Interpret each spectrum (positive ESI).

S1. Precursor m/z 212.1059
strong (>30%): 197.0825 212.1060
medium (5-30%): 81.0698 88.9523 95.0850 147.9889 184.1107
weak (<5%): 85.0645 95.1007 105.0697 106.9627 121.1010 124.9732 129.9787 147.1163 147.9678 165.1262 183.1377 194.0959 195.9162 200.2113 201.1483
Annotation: Tentative composition C14H14NO+. Elutes at 7.0 min.
Fragment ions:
- 81.0698 C6H9+
- 85.0645 C5H9O+
- 184.1107 C13H14N+ (loss of CO)
- 194.0959 C14H12N+ (loss of H2O)
- 197.0825 C13H11NO+•
- 212.1060 C14H14NO+ (precursor)

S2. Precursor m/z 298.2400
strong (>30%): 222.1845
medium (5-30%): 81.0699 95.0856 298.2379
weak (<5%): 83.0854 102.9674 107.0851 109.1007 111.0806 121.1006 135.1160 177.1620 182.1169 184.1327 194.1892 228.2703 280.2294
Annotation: By mass alone: 95.0856 C7H11+, 81.0699 C6H9+. Formula: undetermined. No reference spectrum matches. Elutes at 9.7 min.

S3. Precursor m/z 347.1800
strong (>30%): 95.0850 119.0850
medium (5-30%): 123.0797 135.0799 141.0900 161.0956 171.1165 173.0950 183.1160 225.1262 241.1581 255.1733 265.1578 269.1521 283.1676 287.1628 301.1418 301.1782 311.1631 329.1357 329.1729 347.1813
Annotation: By mass alone: 171.1165 C13H15+, 135.0799 C9H11O+, 123.0797 C8H11O+, 119.0850 C9H11+, 95.0850 C7H11+. Candidate ion formulas, none certain: C21H25F2O2+ (74% of fragment height). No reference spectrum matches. Elutes at 7.2 min.

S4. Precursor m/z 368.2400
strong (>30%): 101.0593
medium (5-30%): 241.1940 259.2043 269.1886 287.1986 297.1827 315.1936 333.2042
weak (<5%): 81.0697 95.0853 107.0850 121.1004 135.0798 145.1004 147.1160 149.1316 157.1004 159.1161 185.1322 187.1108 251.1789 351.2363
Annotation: Precursor loses H2O + NH3 to 333.2042. By mass alone: 101.0593 C5H9O2+. Candidate ion formulas, none certain: C20H34NO5+ (97% of fragment height). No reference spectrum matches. Elutes at 7.1 min.

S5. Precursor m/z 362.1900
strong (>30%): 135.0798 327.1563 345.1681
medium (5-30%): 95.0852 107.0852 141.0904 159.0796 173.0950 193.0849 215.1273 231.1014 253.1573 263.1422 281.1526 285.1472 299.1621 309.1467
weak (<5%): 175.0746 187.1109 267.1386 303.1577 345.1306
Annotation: By mass alone: 141.0904 C8H13O2+, 135.0798 C9H11O+, 107.0852 C8H11+, 95.0852 C7H11+. Formula: undetermined. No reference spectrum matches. Elutes at 6.8 min.

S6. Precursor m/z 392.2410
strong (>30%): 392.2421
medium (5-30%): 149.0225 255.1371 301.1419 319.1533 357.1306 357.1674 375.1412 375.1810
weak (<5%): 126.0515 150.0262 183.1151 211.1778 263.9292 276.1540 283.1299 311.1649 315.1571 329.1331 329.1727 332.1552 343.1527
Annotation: Tentative composition C22H34NO5+. Elutes at 7.6 min.

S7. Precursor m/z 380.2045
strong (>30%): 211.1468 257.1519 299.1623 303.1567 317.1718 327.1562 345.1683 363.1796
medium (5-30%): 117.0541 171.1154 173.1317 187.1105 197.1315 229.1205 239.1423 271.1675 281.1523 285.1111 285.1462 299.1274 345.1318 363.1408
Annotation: Ion C20H30NO6+, likely [M+NH4]+ of C20H26O6; structure open. Elutes at 6.5 min.
Fragment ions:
- 117.0541 C5H9O3+
- 171.1154 C13H15+
- 173.1317 C13H17+
- 187.1105 C13H15O+
- 197.1315 C15H17+
- 211.1468 C16H19+
- 229.1205 C15H17O2+
- 239.1423 C17H19O+
- 257.1519 C17H21O2+
- 271.1675 C18H23O2+
- 281.1523 C19H21O2+ (loss of CH9NO4)
- 285.1111 C17H17O4+ (loss of C3H13NO2)
- 285.1462 C18H21O3+ (loss of C2H9NO3)
- 299.1274 C18H19O4+ (loss of C2H11NO2)
- 299.1623 C19H23O3+ (loss of CH7NO3)
- 303.1567 C18H23O4+ (loss of C2H7NO2)
- 327.1562 C20H23O4+ (loss of 2 H2O + NH3)
- 345.1683 C20H25O5+ (loss of H2O + NH3)
- 363.1796 C20H27O6+ (loss of NH3)

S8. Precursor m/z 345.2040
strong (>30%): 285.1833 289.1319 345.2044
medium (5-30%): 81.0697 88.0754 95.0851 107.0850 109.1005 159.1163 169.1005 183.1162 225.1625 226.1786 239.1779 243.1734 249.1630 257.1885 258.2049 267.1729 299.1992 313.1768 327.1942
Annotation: Composition C21H29O4+; not identified further. Elutes at 9.1 min.
Fragment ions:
- 81.0697 C6H9+
- 95.0851 C7H11+
- 107.0850 C8H11+
- 109.1005 C8H13+
- 159.1163 C12H15+
- 169.1005 C13H13+
- 183.1162 C14H15+
- 225.1625 C17H21+
- 239.1779 C18H23+
- 243.1734 C17H23O+
- 249.1630 C19H21+ (loss of C2H8O4)
- 257.1885 C18H25O+ (loss of C3H4O3)
- 267.1729 C19H23O+ (loss of C2H6O3)
- 285.1833 C19H25O2+ (loss of C2H4O2)
- 299.1992 C20H27O2+ (loss of CH2O2)
- 327.1942 C21H27O3+ (loss of H2O)
- 345.2044 C21H29O4+ (precursor)
Structure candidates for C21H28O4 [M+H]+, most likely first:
- COC(=O)C1C2C3(C)CCCC2(COC3=O)C2CCC3CC12C=C3C: 0.17
- C=C1CC23CC1CCC2C12CCC(O)C(C)(C(=O)C1)C2C3C(=O)OC: 0.09
- other: 0.74

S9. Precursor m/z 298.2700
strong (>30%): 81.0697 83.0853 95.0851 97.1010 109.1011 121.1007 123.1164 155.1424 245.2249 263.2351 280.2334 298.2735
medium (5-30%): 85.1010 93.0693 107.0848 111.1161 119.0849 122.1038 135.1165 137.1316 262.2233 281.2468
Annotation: By mass alone: 97.1010 C7H13+, 95.0851 C7H11+, 93.0693 C7H9+, 85.1010 C6H13+, 83.0853 C6H11+, 81.0697 C6H9+. Formula: undetermined. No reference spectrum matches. Elutes at 10.5 min.

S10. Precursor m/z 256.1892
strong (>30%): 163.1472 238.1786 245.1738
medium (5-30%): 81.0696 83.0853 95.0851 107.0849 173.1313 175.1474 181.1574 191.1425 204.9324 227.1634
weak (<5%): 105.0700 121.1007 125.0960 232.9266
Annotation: Composition C14H26NO3+; not identified further. Elutes at 7.1 min.
Fragment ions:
- 81.0696 C6H9+
- 83.0853 C6H11+
- 95.0851 C7H11+
- 105.0700 C8H9+
- 107.0849 C8H11+
- 121.1007 C9H13+
- 125.0960 C8H13O+
- 163.1472 C12H19+ (loss of C2H7NO3)
- 173.1313 C13H17+ (loss of CH9NO3)
- 175.1474 C13H19+ (loss of CH7NO3)
- 181.1574 C12H21O+ (loss of C2H5NO2)
- 191.1425 C13H19O+ (loss of CH7NO2)
- 227.1634 C13H23O3+ (loss of CH3N)
- 238.1786 C14H24NO2+ (loss of H2O)

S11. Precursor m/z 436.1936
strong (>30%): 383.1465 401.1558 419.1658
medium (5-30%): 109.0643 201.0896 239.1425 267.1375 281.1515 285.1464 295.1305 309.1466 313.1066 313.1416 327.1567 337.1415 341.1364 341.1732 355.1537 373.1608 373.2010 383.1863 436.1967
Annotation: Tentative composition C22H30NO8+. Elutes at 7.1 min.
Fragment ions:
- 109.0643 C7H9O+
- 201.0896 C13H13O2+
- 239.1425 C17H19O+
- 267.1375 C18H19O2+
- 281.1515 C19H21O2+
- 285.1464 C18H21O3+
- 295.1305 C19H19O3+
- 309.1466 C20H21O3+
- 313.1416 C19H21O4+
- 327.1567 C20H23O4+
- 337.1415 C21H21O4+ (loss of CH9NO4)
- 341.1364 C20H21O5+ (loss of C2H9NO3)
- 341.1732 C21H25O4+ (loss of CH5NO4)
- 355.1537 C21H23O5+ (loss of CH7NO3)
- 383.1465 C22H23O6+ (loss of 2 H2O + NH3)
- 436.1967 C22H30NO8+ (precursor)

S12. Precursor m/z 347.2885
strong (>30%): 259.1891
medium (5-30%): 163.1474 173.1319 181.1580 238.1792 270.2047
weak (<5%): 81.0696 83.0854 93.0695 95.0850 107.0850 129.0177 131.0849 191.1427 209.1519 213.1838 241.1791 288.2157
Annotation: Candidate ion formulas, none certain: C18H39N2O4+ (82% of fragment height). Assuming C18H39N2O4+: peaks explained: 270.2047 C15H28NO3+, 259.1891 C14H27O4+, 181.1580 C12H21O+, 173.1319 C13H17+, 163.1474 C12H19+. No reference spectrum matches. Elutes at 9.6 min.

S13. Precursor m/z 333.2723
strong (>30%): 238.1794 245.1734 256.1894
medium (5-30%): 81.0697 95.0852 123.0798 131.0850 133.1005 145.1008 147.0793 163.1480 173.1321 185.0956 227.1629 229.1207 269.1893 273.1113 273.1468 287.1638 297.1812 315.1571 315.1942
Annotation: Tentative composition C17H37N2O4+. Elutes at 7.9 min.
Fragment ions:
- 81.0697 C6H9+
- 95.0852 C7H11+
- 123.0798 C8H11O+
- 131.0850 C10H11+
- 133.1005 C10H13+
- 145.1008 C11H13+
- 147.0793 C10H11O+
- 163.1480 C12H19+
- 173.1321 C13H17+
- 238.1794 C14H24NO2+ (loss of C3H13NO2)
- 245.1734 C13H25O4+ (loss of C4H12N2)
- 256.1894 C14H26NO3+ (loss of C3H11NO)

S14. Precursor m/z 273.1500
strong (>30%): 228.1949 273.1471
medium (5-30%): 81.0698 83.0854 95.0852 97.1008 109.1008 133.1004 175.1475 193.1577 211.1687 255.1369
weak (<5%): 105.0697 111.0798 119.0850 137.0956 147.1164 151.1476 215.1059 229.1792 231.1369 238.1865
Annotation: By mass alone: 151.1476 C11H19+, 147.1164 C11H15+, 137.0956 C9H13O+, 111.0798 C7H11O+, 109.1008 C8H13+, 105.0697 C8H9+, 97.1008 C7H13+, 95.0852 C7H11+, 83.0854 C6H11+, 81.0698 C6H9+. Formula: undetermined. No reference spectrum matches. Elutes at 8.2 min.

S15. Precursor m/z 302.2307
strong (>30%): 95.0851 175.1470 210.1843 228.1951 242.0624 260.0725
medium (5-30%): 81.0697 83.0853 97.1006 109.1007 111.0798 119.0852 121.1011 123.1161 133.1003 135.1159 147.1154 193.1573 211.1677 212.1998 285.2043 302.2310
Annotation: Composition C16H32NO4+; not identified further. Elutes at 7.4 min.
Fragment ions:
- 81.0697 C6H9+
- 83.0853 C6H11+
- 95.0851 C7H11+
- 97.1006 C7H13+
- 109.1007 C8H13+
- 111.0798 C7H11O+
- 119.0852 C9H11+
- 121.1011 C9H13+
- 123.1161 C9H15+
- 133.1003 C10H13+
- 135.1159 C10H15+
- 147.1154 C11H15+
- 175.1470 C13H19+
- 193.1573 C13H21O+
- 210.1843 C13H24NO+ (loss of C3H8O3)
- 211.1677 C13H23O2+ (loss of C3H9NO2)
- 212.1998 C13H26NO+ (loss of C3H6O3)
- 228.1951 C13H26NO2+ (loss of C3H6O2)
- 285.2043 C16H29O4+ (loss of NH3)
- 302.2310 C16H32NO4+ (precursor)

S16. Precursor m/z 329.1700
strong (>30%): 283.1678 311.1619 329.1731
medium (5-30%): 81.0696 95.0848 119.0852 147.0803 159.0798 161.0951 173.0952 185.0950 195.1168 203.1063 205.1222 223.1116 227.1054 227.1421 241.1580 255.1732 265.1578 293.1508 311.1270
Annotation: By mass alone: 119.0852 C9H11+, 95.0848 C7H11+, 81.0696 C6H9+. Formula: undetermined. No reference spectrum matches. Elutes at 7.0 min.

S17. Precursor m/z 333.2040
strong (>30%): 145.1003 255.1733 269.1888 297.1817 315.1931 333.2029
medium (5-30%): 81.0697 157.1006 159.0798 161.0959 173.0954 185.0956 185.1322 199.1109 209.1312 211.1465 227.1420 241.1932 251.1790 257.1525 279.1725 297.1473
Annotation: Ion C20H29O4+, likely [M+H]+ of C20H28O4; structure open. Elutes at 6.6 min.
Fragment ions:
- 81.0697 C6H9+
- 145.1003 C11H13+
- 157.1006 C12H13+
- 159.0798 C11H11O+
- 161.0959 C11H13O+
- 173.0954 C12H13O+
- 185.0956 C13H13O+
- 185.1322 C14H17+
- 199.1109 C14H15O+
- 211.1465 C16H19+
- 227.1420 C16H19O+
- 241.1932 C18H25+ (loss of C2H4O4)
- 251.1790 C19H23+ (loss of CH6O4)
- 255.1733 C18H23O+ (loss of C2H6O3)
- 257.1525 C17H21O2+ (loss of C3H8O2)
- 269.1888 C19H25O+ (loss of CH2O2 + H2O)
- 279.1725 C20H23O+ (loss of 3 H2O)
- 315.1931 C20H27O3+ (loss of H2O)
- 333.2029 C20H29O4+ (precursor)

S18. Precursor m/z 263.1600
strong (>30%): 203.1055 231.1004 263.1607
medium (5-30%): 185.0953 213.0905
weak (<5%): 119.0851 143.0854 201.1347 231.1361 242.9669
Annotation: Composition C14H24NaO3+; not identified further. This ion alone may not settle the call. Elutes at 9.1 min.

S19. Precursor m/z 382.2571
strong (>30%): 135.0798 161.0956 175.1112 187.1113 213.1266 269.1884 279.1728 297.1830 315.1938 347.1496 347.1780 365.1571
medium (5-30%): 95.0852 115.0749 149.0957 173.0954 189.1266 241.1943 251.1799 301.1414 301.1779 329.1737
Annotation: Ion C21H36NO5+, likely [M+NH4]+ of C21H32O5; structure open. Elutes at 6.5 min.
Fragment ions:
- 95.0852 C7H11+
- 115.0749 C6H11O2+
- 135.0798 C9H11O+
- 149.0957 C10H13O+
- 161.0956 C11H13O+
- 173.0954 C12H13O+
- 175.1112 C12H15O+
- 187.1113 C13H15O+
- 189.1266 C13H17O+
- 241.1943 C18H25+
- 269.1884 C19H25O+
- 279.1728 C20H23O+
- 297.1830 C20H25O2+ (loss of CH11NO3)
- 301.1779 C19H25O3+ (loss of C2H11NO2)
- 315.1938 C20H27O3+ (loss of CH9NO2)

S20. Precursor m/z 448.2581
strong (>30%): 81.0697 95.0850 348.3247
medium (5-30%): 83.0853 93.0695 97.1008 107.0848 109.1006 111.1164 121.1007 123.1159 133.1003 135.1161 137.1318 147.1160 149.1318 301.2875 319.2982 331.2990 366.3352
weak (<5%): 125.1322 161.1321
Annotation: By mass alone: 149.1318 C11H17+, 147.1160 C11H15+, 137.1318 C10H17+, 135.1161 C10H15+, 133.1003 C10H13+, 123.1159 C9H15+, 121.1007 C9H13+, 111.1164 C8H15+, 109.1006 C8H13+, 107.0848 C8H11+, 97.1008 C7H13+, 95.0850 C7H11+, 93.0695 C7H9+, 83.0853 C6H11+, 81.0697 C6H9+. Formula: undetermined. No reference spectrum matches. Elutes at 11.2 min.

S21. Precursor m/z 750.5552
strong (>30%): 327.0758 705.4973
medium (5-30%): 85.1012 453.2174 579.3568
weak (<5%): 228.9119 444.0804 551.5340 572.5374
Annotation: Precursor loses C2H7N to 705.4973. By mass alone: 85.1012 C6H13+. Formula: undetermined. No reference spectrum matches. Elutes at 12.8 min.

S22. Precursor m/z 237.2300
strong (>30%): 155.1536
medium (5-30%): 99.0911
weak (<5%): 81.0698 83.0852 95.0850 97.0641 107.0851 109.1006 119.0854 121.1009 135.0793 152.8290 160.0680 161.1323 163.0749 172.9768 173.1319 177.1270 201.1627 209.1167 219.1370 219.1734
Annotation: By mass alone: 155.1536 C9H19N2+. Formula: undetermined. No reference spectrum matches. Elutes at 8.2 min.

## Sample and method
Source given for the study: environmental samples
Mass spectrometer: Q Exactive
Study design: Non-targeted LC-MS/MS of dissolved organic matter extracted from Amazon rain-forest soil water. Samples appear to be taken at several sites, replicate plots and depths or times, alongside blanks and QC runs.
Extract: solid phase extraction (PPL), methanol
Method: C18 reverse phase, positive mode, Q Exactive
Material: soil dissolved organic matter
Setting: Amazon rain-forest soil
Data set: Soil DOM
